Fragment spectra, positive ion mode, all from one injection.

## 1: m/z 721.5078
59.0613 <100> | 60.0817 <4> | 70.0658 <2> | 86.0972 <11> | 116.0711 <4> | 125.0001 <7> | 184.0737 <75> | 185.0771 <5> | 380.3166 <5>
Fragments with one fitting formula: 86.0972 C5H12N+, 59.0613 C2H7N2+. No formula scored well. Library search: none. Eluted at 13.7 min.

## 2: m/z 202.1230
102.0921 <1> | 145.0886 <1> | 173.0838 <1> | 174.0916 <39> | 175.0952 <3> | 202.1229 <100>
Tentatively 6-ethoxy-2,4-dimethylquinoline, CCOc1ccc2nc(C)cc(C)c2c1 (C13H15NO, [M+H]+). Estimated probability 0.67. Eluted at 13.7 min.
Possible structures for C13H15NO [M+H]+ (probability): 6-ethoxy-2,4-dimethylquinoline, CCOc1ccc2nc(C)cc(C)c2c1, p=0.67; not listed, p=0.33
Peak assignments: 202.1229 = C13H16NO+ (precursor); 174.0916 = C11H12NO+ (C2H4 lost)

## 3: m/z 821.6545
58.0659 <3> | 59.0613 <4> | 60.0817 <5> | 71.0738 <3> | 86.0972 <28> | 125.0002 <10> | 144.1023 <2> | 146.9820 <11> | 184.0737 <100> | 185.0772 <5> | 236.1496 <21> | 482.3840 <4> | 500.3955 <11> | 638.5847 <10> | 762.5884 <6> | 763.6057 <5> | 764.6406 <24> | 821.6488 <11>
Ion formula C46H91N2NaO6P+; adduct and structure open. This scan alone may not settle the call. Estimated probability 0.90. Eluted at 13.7 min.
Peak assignments: 821.6488 = C46H91N2NaO6P+ (precursor); 764.6406 = C46H87NO5P+ (H4NNaO lost); 763.6057 = C44H85NaO6P+ (C2H6N2 lost); 146.9820 = C2H5NaO4P+; 86.0972 = C5H12N+; 60.0817 = C3H10N+

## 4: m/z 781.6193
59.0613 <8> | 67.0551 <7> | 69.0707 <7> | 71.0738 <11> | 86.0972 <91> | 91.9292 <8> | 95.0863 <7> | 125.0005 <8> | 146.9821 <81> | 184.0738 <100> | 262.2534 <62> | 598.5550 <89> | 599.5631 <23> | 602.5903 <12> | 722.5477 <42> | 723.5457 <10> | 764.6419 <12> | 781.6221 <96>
Tentative composition C43H87N2NaO6P+. Estimated probability 0.75. Eluted at 13.6 min.
Peak assignments: 781.6221 = C43H87N2NaO6P+ (precursor); 723.5457 = C39H77N2NaO6P+ (C4H10 lost); 722.5477 = C40H78NNaO6P+ (C3H9N lost); 146.9821 = C2H5NaO4P+; 95.0863 = C7H11+; 86.0972 = C5H12N+; 69.0707 = C5H9+; 67.0551 = C5H7+; 59.0613 = C2H7N2+

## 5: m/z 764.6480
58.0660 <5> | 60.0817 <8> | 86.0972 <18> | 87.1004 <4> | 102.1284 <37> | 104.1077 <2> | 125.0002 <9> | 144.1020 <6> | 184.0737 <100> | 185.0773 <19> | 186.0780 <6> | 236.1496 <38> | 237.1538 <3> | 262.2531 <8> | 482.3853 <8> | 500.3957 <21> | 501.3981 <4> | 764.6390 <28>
Fragments with one fitting formula: 102.1284 C6H16N+, 86.0972 C5H12N+, 60.0817 C3H10N+, 58.0660 C3H8N+. No formula scored well. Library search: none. Eluted at 13.6 min.

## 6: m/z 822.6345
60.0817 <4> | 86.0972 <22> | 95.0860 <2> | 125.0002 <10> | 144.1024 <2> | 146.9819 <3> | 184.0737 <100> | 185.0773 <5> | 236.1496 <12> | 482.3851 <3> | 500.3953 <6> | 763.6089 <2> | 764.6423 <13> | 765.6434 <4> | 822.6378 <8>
Probably PC O-40:5, C48H88NO7P, as [M+H]+. Estimated probability 0.87. Eluted at 13.6 min.
Peak assignments: 822.6378 = C48H89NO7P+ (precursor); 125.0002 = C2H6O4P+; 86.0972 = C5H12N+; 60.0817 = C3H10N+

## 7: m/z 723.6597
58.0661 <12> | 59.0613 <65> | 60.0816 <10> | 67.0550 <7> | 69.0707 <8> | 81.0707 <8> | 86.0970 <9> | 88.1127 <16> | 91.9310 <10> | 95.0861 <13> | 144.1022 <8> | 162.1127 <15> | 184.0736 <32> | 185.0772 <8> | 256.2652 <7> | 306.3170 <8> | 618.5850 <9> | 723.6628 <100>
Fragments with one fitting formula: 95.0861 C7H11+, 88.1127 C5H14N+, 86.0970 C5H12N+, 81.0707 C6H9+, 69.0707 C5H9+, 67.0550 C5H7+, 60.0816 C3H10N+, 59.0613 C2H7N2+, 58.0661 C3H8N+. No formula scored well. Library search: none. Eluted at 13.6 min.

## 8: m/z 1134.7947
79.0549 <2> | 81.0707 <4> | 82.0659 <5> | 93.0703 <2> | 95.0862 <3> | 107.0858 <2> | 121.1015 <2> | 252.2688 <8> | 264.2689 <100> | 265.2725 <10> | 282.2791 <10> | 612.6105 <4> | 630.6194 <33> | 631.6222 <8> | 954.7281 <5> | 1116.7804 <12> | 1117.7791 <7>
Ion C60H112NO18+, likely [M+H]+ of C60H111NO18; structure open. Class: Sphingolipids. Estimated probability 0.99. Eluted at 13.6 min.
Possible structures for C60H111NO18 [M+H]+ (probability): CCCCCCCCC=CCCCCCCCCCCCCCC(=O)NC(COC1OC(CO)C(OC2OC(CO)C(OC3OC(CO)C(O)C(O)C3O)C(O)C2O)C(O)C1O)C(O)C=CCCCCCCCCCCCCC, p=0.30; iGb3Cer d18:1/24:1, CCCCCCCCC=CCCCCCCCCCCCCCC(=O)NC(COC1OC(CO)C(OC2OC(CO)C(O)C(OC3OC(CO)C(O)C(O)C3O)C2O)C(O)C1O)C(O)C=CCCCCCCCCCCCCC, p=0.12; not listed, p=0.58
Peak assignments: 1116.7804 = C60H110NO17+ (H2O lost); 954.7281 = C54H100NO12+; 630.6194 = C42H80NO2+; 282.2791 = C18H36NO+; 264.2689 = C18H34N+; 252.2688 = C17H34N+; 82.0659 = C5H8N+

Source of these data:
Sample origin: Homo sapiens
Acquired on: Q-Exactive
Preparation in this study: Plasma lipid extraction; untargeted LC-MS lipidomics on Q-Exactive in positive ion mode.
Clinical group: normal control
Material: plasma
Method: positive mode LC-MS, Q-Exactive
Dataset: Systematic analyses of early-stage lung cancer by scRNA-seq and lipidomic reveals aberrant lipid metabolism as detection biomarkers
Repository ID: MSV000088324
